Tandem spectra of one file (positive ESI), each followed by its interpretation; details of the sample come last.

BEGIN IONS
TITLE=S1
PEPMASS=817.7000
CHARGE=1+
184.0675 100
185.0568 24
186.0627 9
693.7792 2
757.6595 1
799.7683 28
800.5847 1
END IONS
Best ion formula, uncertain: C47H96N2O6P+. The selected precursor is its M+2 isotope peak. tR 24.4 min.

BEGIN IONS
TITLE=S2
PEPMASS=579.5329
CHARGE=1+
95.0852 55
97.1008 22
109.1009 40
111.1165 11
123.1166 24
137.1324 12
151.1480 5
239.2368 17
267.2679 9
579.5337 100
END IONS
Best ion formula, uncertain: C37H71O4+. tR 24.2 min.

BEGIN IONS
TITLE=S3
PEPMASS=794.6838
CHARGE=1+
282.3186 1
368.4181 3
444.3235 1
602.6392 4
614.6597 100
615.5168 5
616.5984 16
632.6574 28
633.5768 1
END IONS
Likely the lipid HexCer 42:1;O2 (C48H93NO8, [M+H-H2O]+). This scan alone may not settle the call. tR 24.4 min.

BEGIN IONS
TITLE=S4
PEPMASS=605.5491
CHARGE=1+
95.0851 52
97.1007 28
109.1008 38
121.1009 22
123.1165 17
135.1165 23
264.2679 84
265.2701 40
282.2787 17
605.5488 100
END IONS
Best ion formula, uncertain: C39H73O4+. This scan alone may not settle the call. tR 24.4 min.

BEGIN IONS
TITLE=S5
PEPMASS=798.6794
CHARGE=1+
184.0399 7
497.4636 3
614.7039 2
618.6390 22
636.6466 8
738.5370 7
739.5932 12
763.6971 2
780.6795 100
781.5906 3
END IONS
Best ion formula, uncertain: C47H92NO8+. tR 24.1 min.

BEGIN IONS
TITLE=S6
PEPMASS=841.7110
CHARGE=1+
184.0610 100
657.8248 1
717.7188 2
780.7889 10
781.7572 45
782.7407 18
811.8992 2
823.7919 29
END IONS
Best ion formula, uncertain: C49H98N2O6P+. This scan alone may not settle the call. tR 24.4 min.

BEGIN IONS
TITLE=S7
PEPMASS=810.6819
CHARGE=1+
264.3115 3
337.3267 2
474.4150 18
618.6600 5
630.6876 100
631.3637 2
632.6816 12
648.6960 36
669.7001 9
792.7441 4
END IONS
Tentatively the lipid HexCer 42:2;O2 (C48H91NO8, [M+H]+). This scan alone may not settle the call. tR 24.2 min.

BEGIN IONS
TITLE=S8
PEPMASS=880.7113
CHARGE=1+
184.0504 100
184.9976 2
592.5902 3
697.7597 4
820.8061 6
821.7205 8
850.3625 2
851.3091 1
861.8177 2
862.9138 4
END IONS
Best ion formula, uncertain: C52H99NO7P+. This scan alone may not settle the call. tR 24.3 min.

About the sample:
Mass spectrometer: LTQ Velos ETD
Run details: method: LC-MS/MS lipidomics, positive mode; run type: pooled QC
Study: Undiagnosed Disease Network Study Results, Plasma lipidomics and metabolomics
